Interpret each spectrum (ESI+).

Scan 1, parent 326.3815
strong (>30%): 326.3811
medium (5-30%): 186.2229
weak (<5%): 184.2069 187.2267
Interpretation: [M]+ of C22H48N; probably Didecyl-dimethylammonium, CCCCCCCCCC[N+](C)(C)CCCCCCCCCC or a near isomer. Class: Organonitrogen compounds. A better scan would help confirm this. It comes off at 7.8 min.
Structure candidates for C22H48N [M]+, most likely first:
Didecyl-dimethylammonium, CCCCCCCCCC[N+](C)(C)CCCCCCCCCC (71%)
dimethyl-bis(8-methylnonyl)azanium, CC(C)CCCCCCC[N+](C)(C)CCCCCCCC(C)C (3%)
other (26%)
Peak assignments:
m/z 326.3811 precursor
m/z 186.2229 C12H28N+
m/z 184.2069 C12H26N+

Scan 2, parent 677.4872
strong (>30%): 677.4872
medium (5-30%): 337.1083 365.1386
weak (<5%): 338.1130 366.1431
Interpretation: Tentative composition C34H70NaO11+. This ion alone may not settle the call. It comes off at 7.8 min.

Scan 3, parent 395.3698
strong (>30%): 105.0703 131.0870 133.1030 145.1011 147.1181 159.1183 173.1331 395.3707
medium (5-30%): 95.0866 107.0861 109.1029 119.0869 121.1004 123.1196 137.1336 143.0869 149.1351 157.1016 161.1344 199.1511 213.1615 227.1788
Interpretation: Tentative composition C29H47+. Class: Steroids and steroid derivatives. It comes off at 7.9 min.
Structure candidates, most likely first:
Ikshusterol, CCC(CCC(C)C1CCC2C3C(O)C=C4CC(O)CCC4(C)C3CCC12C)C(C)C as [M+H-2H2O]+ (19%)
Stigmast-4-ene-3,6-diol, CCC(CCC(C)C1CCC2C3CC(O)C4=CC(O)CCC4(C)C3CCC12C)C(C)C as [M+H-2H2O]+ (4%)
CCC(CCC(C)C1CCC2C3C=CC4=CC=CCC4(C)C3CCC12C)C(C)C as [M+H]+ (4%)
other (73%)
Peak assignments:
m/z 395.3707 precursor
m/z 227.1788 C17H23+
m/z 173.1331 C13H17+
m/z 161.1344 C12H17+
m/z 159.1183 C12H15+
m/z 157.1016 C12H13+
m/z 147.1181 C11H15+
m/z 145.1011 C11H13+
m/z 143.0869 C11H11+
m/z 137.1336 C10H17+
m/z 133.1030 C10H13+
m/z 131.0870 C10H11+
m/z 121.1004 C9H13+
m/z 119.0869 C9H11+
m/z 109.1029 C8H13+
m/z 107.0861 C8H11+
m/z 105.0703 C8H9+
m/z 95.0866 C7H11+

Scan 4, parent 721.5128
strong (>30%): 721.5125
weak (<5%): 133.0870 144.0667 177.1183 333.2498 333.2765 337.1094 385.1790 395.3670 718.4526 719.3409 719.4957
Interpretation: Tentative composition C36H74NaO12+. This ion alone may not settle the call. It comes off at 7.9 min.

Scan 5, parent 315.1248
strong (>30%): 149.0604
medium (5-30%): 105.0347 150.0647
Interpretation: [M+H]+ of C18H18O5; probably Diethylene glycol dibenzoate, O=C(OCCOCCOC(=O)c1ccccc1)c1ccccc1 or a near isomer. It comes off at 8.0 min.
Structure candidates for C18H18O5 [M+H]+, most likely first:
Diethylene glycol dibenzoate, O=C(OCCOCCOC(=O)c1ccccc1)c1ccccc1 (45%)
other (55%)
Peak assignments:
m/z 149.0604 C9H9O2+
m/z 105.0347 C7H5O+

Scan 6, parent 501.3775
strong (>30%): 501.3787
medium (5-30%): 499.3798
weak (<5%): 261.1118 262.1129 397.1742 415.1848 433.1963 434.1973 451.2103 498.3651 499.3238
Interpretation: Tentative composition C26H54NaO7+. This ion alone may not settle the call. It comes off at 8.0 min.

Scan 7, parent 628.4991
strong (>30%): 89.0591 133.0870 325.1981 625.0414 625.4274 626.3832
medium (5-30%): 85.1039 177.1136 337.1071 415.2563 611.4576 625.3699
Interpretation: Likely formula C32H66O10 ([M+NH4]+, ion C32H70NO10+). It comes off at 8.0 min.

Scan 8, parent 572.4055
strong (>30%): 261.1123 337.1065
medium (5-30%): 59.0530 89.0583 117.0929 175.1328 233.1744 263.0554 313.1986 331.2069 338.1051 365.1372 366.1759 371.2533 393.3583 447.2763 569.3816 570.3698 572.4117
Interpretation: By mass alone: 117.0929 C6H13O2+, 89.0583 C4H9O2+. No formula scored well. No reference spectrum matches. It comes off at 8.1 min.

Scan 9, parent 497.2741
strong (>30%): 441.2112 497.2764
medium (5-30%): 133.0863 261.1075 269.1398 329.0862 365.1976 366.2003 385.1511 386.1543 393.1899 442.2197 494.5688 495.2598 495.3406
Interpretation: Tentative composition C24H41N4O5S+. A better scan would help confirm this. It comes off at 8.1 min.

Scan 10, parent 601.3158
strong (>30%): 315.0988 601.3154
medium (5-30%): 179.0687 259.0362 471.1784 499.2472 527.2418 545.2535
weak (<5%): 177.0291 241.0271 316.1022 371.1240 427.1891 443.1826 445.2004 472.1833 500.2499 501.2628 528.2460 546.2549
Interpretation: Likely formula C28H51O10P ([M+Na]+, ion C28H51NaO10P+). A better scan would help confirm this. It comes off at 8.2 min.
Peak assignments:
m/z 601.3154 precursor
m/z 545.2535 C24H43NaO10P+ (loss of C4H8)
m/z 527.2418 C24H41NaO9P+ (loss of C4H10O)
m/z 471.1784 C20H33NaO9P+
m/z 443.1826 C19H33NaO8P+
m/z 427.1891 C19H33NaO7P+
m/z 371.1240 C15H25NaO7P+
m/z 177.0291 C4H11NaO4P+

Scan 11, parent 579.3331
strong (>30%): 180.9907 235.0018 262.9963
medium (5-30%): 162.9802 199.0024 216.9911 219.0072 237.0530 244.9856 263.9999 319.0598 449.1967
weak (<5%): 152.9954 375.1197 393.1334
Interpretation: Likely formula C28H51O10P ([M+H]+, ion C28H52O10P+). A better scan would help confirm this. It comes off at 8.2 min.
Structure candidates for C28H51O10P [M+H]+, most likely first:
CCCCOC(=O)CC(C(=O)OCCCC)P(=O)(OCCCC)C(CC(=O)OCCCC)C(=O)OCCCC (in silico) (13%)
other (87%)
Peak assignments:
m/z 449.1967 C20H34O9P+
m/z 393.1334 C16H26O9P+
m/z 244.9856 C8H6O7P+
m/z 216.9911 C7H6O6P+
m/z 180.9907 C4H6O6P+
m/z 162.9802 C4H4O5P+
m/z 152.9954 C3H6O5P+

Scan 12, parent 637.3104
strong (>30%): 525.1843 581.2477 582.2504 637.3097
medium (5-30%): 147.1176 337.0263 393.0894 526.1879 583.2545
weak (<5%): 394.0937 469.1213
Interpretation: Precursor loses C4H8 to 581.2477. Formula candidates: C29H49O15+ (score 0.18, explains 98%). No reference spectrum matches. It comes off at 8.3 min.

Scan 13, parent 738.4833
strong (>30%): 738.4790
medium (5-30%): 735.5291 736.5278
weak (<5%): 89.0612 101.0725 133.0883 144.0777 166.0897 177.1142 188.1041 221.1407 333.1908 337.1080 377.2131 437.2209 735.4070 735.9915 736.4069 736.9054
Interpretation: By mass alone: 101.0725 C4H9N2O+, 89.0612 C4H9O2+. No formula scored well. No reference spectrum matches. It comes off at 8.3 min.

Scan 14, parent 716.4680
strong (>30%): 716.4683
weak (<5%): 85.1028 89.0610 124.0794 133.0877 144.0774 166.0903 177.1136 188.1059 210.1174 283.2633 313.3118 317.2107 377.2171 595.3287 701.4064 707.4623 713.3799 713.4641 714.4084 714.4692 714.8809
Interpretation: Tentative composition C34H70NO12S+. A better scan would help confirm this. It comes off at 8.3 min.
Peak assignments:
m/z 716.4683 precursor
m/z 317.2107 C20H29O3+
m/z 313.3118 C20H41O2+
m/z 283.2633 C18H35O2+
m/z 210.1174 C8H20NO3S+
m/z 188.1059 C12H14NO+
m/z 177.1136 C8H17O4+
m/z 166.0903 C6H16NO2S+
m/z 133.0877 C6H13O3+
m/z 89.0610 C4H9O2+
m/z 85.1028 C6H13+

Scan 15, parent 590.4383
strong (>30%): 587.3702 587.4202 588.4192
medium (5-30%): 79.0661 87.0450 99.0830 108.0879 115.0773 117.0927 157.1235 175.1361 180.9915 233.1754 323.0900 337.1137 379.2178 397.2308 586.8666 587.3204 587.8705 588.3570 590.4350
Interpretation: By mass alone: 115.0773 C6H11O2+, 87.0450 C4H7O2+. No formula scored well. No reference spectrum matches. It comes off at 8.4 min.

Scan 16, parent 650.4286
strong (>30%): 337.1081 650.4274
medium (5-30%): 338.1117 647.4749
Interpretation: Formula candidates: C36H60NO9+ (score 0.13, explains 67%). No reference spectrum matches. It comes off at 8.4 min.

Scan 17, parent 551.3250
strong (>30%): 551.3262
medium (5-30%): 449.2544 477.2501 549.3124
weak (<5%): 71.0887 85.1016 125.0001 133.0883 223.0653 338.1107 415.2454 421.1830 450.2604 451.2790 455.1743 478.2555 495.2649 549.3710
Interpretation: Likely formula C33H43FN2O4 ([M+H]+, ion C33H44FN2O4+). A better scan would help confirm this. It comes off at 8.4 min.
Structure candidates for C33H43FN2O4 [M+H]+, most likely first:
Cc1nc2c(cc(C3CCC(C)(C)CC3)n2C)c(-c2cc(F)c3c(c2C)CCCO3)c1C(OC(C)(C)C)C(=O)O (27%)
other (73%)
Peak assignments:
m/z 551.3262 precursor
m/z 495.2649 C29H36FN2O4+ (loss of C4H8)
m/z 421.1830 C26H26FO4+
m/z 223.0653 C14H8FN2+
m/z 85.1016 C6H13+

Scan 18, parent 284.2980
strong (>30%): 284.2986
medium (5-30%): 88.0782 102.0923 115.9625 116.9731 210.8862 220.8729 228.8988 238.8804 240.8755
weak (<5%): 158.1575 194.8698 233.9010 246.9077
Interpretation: Reads as inorganic or metal-containing ion. It comes off at 8.5 min.

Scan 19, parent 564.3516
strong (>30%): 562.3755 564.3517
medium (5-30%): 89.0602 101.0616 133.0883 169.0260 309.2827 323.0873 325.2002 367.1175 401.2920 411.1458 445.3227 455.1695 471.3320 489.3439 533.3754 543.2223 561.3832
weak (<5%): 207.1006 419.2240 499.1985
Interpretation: By mass alone: 101.0616 C5H9O2+, 89.0602 C4H9O2+. No formula scored well. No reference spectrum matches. It comes off at 8.5 min.

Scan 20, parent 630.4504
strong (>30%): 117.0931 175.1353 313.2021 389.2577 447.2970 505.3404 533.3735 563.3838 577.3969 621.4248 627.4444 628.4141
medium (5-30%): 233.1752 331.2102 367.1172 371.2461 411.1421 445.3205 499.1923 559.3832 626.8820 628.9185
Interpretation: Tentative composition C32H65NNaO9+. This ion alone may not settle the call. It comes off at 8.6 min.

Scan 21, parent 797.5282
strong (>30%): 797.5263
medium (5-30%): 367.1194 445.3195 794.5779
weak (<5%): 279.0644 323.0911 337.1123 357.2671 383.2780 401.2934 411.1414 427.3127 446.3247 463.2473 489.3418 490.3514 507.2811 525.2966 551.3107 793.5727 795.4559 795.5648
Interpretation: Tentative composition C40H78NO12S+. What was isolated is the M+1 isotope of that ion. It comes off at 8.7 min.

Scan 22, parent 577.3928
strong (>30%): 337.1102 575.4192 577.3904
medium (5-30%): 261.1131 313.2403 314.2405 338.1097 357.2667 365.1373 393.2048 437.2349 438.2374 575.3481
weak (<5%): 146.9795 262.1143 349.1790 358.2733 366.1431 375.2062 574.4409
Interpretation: Tentative composition C28H58NaO10+. It comes off at 8.9 min.

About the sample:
Source: Homo sapiens
Instrument: maXis
Preparation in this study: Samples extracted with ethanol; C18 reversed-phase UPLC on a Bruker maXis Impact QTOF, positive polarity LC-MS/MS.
Material: skin swab
Method: C18 RP-UPLC maXis Impact positive mode
Clinical group: healthy late preterm infant
